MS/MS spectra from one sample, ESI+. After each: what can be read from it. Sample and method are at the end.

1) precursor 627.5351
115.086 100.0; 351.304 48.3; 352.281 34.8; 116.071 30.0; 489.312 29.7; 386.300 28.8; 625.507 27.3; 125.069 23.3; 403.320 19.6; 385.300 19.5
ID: Small ions: 116.071 C5H10NO2+, 115.086 C5H11N2O+. Eluted at 10.9 min.

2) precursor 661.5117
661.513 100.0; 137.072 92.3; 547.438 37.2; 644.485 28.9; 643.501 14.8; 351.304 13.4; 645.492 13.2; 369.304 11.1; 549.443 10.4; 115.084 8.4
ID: Mass differences fit NH3 to 644.485, H2O to 643.501. Eluted at 11.0 min.

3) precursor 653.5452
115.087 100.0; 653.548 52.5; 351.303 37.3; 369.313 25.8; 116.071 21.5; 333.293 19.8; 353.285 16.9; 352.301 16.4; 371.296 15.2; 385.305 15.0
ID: Small ions: 116.071 C5H10NO2+, 115.087 C5H11N2O+. Eluted at 11.3 min.

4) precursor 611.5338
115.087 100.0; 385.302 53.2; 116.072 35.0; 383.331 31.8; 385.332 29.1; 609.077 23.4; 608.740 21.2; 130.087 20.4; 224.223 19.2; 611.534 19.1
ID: Best ion formula, uncertain: C36H71N2O5+. Confidence 0.58. Eluted at 11.3 min.
Assigned peaks: 115.087: C5H11N2O+; 130.087: C6H12NO2+; 385.302: C21H41N2O4+; 385.332: C23H45O4+; 611.534: C36H71N2O5+ (precursor)
Ranked candidates for C36H70N2O5 [M+H]+: CCCCCCCCCCCCCC(=O)OC(CCCCCCCC)CCCCCCCC(=O)NC(CCCN)C(=O)O 0.14; CCCCCCCCCCCCCCCC(=O)OC(CCCCCCC)CCCCCCC(=O)NC(CCCN)C(=O)O 0.05; not listed 0.81

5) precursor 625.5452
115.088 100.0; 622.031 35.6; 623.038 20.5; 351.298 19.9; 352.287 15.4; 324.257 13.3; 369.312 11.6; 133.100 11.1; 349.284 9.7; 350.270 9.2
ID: Not annotated. Eluted at 11.4 min.

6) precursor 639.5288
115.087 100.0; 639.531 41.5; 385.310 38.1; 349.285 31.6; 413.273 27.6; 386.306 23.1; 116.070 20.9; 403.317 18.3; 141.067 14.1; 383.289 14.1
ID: Small ions: 116.070 C5H10NO2+, 115.087 C5H11N2O+. Candidate ion formulas, none certain: C38H67N6O2+ (82% of fragment height). Eluted at 11.5 min.

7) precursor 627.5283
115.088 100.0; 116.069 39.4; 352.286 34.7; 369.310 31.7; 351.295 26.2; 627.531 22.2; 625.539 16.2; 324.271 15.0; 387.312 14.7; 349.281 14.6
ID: Small ions: 116.069 C5H10NO2+. Eluted at 11.5 min.

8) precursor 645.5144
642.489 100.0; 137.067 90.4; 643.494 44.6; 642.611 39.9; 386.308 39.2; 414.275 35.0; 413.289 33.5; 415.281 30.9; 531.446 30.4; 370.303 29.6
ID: Candidate ion formulas, none certain: C34H69N4O7+ (55% of fragment height). Eluted at 11.5 min.

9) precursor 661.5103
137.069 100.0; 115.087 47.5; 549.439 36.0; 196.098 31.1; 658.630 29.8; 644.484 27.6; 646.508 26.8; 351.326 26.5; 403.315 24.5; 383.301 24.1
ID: Mass differences fit NH3 to 644.484. Small ions: 115.087 C5H11N2O+. Eluted at 11.6 min.

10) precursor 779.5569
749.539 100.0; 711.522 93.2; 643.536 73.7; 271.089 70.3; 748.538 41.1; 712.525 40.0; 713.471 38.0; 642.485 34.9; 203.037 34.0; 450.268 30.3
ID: Not annotated. Eluted at 11.6 min.

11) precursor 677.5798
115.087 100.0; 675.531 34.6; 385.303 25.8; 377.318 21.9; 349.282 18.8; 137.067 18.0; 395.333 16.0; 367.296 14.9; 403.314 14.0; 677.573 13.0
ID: Best ion formula, uncertain: C41H77N2O5+. Confidence 0.61. Eluted at 11.6 min.
Assigned peaks: 115.087: C5H11N2O+; 377.318: C23H41N2O2+; 385.303: C21H41N2O4+; 403.314: C21H43N2O5+

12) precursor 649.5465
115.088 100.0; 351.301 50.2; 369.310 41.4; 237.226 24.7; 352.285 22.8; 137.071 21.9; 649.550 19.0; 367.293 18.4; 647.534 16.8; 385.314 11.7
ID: Unknown. Eluted at 11.7 min.

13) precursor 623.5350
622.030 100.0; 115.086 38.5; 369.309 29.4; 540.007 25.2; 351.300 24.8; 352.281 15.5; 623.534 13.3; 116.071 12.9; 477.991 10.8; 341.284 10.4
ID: Best ion formula, uncertain: C37H71N2O5+. Eluted at 11.8 min.

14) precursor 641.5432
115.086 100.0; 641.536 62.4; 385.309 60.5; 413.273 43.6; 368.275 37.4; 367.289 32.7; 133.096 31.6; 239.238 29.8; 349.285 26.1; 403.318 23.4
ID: Small ions: 115.086 C5H11N2O+. Eluted at 11.9 min.

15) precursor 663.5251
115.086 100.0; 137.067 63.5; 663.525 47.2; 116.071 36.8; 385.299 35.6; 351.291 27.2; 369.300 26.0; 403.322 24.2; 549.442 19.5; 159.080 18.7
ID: Small ions: 116.071 C5H10NO2+, 115.086 C5H11N2O+. Eluted at 11.9 min.

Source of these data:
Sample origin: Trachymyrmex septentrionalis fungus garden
Acquired on: maXis
Preparation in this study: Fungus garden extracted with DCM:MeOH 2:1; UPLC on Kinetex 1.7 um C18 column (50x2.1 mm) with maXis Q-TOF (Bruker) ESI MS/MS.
Run details: material: fungus garden; method: C18 UHPLC, maXis Q-TOF ESI; extract: DCM:MeOH 2:1
Title: 20180213 NSF FGA metadata MassIVE
Repository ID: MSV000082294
